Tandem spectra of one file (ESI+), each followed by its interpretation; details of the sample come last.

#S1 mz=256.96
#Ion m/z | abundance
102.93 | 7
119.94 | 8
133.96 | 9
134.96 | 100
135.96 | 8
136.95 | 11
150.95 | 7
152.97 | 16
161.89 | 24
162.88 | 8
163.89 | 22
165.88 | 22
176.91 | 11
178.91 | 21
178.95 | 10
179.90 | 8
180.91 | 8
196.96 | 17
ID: Likely inorganic or metal-containing ion. A better scan would help confirm this. Observed at 11.7 min.

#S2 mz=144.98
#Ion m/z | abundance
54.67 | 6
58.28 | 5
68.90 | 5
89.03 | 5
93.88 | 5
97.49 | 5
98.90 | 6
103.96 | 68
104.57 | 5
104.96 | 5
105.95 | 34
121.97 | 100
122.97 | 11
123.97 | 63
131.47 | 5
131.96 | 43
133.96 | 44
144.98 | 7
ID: Ion formula probably C5H2N2NaS+. This spectrum alone may not be enough to confirm it. Observed at 14.3 min.

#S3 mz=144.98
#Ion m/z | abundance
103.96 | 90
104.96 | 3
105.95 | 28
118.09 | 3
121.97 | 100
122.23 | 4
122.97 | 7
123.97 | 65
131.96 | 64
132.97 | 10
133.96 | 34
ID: Ion formula probably C5H2N2NaS+. This spectrum alone may not be enough to confirm it. Observed at 10.8 min.

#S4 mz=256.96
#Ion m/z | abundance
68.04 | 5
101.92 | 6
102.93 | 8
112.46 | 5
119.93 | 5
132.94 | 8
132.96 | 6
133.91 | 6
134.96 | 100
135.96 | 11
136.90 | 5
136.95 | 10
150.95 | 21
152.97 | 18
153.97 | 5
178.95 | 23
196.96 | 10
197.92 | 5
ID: Likely inorganic or metal-containing ion. A better scan would help confirm this. Observed at 9.3 min.

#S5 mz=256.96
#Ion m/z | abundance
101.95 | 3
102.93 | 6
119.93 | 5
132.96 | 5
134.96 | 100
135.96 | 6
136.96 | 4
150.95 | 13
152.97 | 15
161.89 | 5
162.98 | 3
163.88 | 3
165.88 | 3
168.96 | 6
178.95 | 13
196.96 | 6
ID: Likely inorganic or metal-containing ion. A better scan would help confirm this. Observed at 12.7 min.

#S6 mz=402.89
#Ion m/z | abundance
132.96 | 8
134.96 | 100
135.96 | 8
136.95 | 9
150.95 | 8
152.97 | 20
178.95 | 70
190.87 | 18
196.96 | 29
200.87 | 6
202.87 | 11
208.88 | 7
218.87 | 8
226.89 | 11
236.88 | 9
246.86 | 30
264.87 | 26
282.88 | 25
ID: Likely inorganic or metal-containing ion. A better scan would help confirm this. Observed at 11.9 min.

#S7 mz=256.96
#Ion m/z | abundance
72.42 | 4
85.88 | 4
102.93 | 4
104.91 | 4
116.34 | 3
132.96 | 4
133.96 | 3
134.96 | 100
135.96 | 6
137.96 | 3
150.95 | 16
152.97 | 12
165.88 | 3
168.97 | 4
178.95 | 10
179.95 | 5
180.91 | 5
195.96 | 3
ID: Likely inorganic or metal-containing ion. A better scan would help confirm this. Observed at 13.3 min.

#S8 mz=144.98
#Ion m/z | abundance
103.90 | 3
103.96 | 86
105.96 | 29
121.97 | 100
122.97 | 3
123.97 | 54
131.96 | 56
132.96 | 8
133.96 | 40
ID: Ion formula probably C5H2N2NaS+. This spectrum alone may not be enough to confirm it. Observed at 14.9 min.

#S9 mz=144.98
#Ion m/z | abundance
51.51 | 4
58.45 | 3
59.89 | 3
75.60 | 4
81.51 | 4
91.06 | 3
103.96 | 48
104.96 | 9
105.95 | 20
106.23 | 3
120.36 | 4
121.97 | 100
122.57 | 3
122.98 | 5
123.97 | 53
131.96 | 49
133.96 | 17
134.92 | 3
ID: Ion formula probably C5H2N2NaS+. This spectrum alone may not be enough to confirm it. Observed at 10.3 min.

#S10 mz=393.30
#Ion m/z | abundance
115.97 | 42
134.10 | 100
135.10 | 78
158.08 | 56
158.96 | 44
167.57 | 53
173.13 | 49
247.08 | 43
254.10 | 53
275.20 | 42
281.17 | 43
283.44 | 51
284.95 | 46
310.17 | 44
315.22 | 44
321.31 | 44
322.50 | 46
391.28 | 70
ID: Ion formula probably C22H42NaO4+. A better scan would help confirm this. Observed at 10.9 min.

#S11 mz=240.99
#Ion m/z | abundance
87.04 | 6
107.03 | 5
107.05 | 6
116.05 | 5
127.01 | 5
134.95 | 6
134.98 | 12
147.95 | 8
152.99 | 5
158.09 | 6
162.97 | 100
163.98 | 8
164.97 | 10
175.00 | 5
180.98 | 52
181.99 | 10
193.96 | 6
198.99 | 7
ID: Likely inorganic or metal-containing ion. A better scan would help confirm this. Observed at 8.0 min.

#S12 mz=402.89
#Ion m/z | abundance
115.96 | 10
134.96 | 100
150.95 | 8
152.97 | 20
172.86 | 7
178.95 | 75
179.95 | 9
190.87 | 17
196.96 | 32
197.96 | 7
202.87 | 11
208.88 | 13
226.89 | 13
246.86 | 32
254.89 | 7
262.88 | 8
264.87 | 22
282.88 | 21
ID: Likely inorganic or metal-containing ion. A better scan would help confirm this. Observed at 15.9 min.

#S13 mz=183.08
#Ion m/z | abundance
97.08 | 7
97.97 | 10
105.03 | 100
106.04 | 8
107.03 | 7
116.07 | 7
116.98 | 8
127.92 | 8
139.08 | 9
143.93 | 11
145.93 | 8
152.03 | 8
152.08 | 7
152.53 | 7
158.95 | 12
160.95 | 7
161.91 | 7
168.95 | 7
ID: Tentatively Benzophenone, O=C(c1ccccc1)c1ccccc1 (C13H10O, [M+H]+). Likely class: Benzene and substituted derivatives. A better scan would help confirm this. Observed at 14.3 min.
Chance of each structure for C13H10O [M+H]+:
  Benzophenone, O=C(c1ccccc1)c1ccccc1: 0.69
  1-phenylhepta-3,5-diyn-1-one, CC#CC#CCC(=O)c1ccccc1: 0.06
  2-cyclopenta-2,4-dien-1-ylidene-1-phenylethanone, O=C(C=C1C=CC=C1)c1ccccc1: 0.04
  C=C1C=CC=C1C(=O)c1ccccc1 (in silico): 0.03
  none of these: 0.18

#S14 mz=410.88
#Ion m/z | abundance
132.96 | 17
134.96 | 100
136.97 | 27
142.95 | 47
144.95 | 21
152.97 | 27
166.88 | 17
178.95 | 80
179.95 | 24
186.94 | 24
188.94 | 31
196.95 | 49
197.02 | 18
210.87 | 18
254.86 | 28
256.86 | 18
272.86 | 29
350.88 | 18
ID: Likely inorganic or metal-containing ion. A better scan would help confirm this. Observed at 12.1 min.

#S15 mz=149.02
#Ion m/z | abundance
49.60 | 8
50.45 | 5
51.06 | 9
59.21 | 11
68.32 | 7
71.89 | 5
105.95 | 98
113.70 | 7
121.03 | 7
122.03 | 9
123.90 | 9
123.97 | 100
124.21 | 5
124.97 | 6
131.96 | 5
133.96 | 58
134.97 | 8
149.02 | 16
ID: Likely inorganic or metal-containing ion. A better scan would help confirm this. Observed at 14.6 min.

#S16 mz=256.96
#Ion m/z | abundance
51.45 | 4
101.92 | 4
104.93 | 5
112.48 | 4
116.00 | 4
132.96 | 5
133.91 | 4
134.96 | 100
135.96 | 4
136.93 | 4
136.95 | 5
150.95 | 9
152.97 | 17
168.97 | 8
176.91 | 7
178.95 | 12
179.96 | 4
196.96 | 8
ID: Likely inorganic or metal-containing ion. A better scan would help confirm this. Observed at 13.2 min.

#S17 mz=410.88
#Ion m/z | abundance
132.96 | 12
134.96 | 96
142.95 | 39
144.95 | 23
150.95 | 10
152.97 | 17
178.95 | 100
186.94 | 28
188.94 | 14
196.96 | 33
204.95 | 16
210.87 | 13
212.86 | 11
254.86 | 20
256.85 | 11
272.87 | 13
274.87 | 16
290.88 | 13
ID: Likely inorganic or metal-containing ion. A better scan would help confirm this. Observed at 11.9 min.

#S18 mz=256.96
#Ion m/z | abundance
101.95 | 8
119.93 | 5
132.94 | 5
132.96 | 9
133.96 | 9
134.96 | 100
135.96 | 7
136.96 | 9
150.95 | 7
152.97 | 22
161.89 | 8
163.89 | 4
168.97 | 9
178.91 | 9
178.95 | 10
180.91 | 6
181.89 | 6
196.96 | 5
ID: Likely inorganic or metal-containing ion. A better scan would help confirm this. Observed at 12.1 min.

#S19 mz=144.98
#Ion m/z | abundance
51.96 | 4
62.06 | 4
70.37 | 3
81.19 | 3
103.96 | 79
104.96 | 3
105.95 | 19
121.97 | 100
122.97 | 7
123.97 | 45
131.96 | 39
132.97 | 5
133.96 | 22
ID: Ion formula probably C5H2N2NaS+. This spectrum alone may not be enough to confirm it. Observed at 11.3 min.

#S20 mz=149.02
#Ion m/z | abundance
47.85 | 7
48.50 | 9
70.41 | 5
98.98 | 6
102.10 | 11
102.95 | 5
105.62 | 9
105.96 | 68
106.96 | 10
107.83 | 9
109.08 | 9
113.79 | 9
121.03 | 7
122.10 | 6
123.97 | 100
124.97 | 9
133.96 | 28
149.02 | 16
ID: Likely inorganic or metal-containing ion. A better scan would help confirm this. Observed at 10.6 min.

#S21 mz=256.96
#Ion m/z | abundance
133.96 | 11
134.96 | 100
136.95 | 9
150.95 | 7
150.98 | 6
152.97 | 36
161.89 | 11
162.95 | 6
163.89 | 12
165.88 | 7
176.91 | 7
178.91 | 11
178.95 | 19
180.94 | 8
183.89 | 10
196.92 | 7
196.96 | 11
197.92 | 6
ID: Likely inorganic or metal-containing ion. A better scan would help confirm this. Observed at 15.8 min.

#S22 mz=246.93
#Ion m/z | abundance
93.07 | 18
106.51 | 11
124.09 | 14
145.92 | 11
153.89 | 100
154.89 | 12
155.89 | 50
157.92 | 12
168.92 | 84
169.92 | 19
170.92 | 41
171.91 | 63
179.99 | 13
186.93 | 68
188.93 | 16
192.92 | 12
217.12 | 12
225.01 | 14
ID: Likely inorganic or metal-containing ion. A better scan would help confirm this. Observed at 11.7 min.

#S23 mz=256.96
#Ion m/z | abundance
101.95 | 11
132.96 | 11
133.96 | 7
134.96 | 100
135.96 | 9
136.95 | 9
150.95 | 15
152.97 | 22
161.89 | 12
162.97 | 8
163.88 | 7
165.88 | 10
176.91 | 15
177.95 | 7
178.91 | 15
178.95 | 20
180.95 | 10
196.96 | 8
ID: Likely inorganic or metal-containing ion. A better scan would help confirm this. Observed at 8.2 min.

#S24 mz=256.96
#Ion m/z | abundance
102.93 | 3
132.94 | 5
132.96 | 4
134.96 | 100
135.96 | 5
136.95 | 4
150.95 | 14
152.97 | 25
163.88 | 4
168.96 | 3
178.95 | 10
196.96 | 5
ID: Likely inorganic or metal-containing ion. A better scan would help confirm this. Observed at 8.7 min.

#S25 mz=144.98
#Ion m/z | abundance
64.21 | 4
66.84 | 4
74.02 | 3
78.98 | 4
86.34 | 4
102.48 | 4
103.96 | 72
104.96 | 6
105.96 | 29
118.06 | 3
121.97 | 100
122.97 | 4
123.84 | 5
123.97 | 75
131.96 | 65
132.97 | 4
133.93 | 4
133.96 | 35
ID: Ion formula probably C5H2N2NaS+. This spectrum alone may not be enough to confirm it. Observed at 15.4 min.

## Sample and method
MS platform: maXis
Run type: blank
Data set: Cave Bacteria Metabolic Profiling
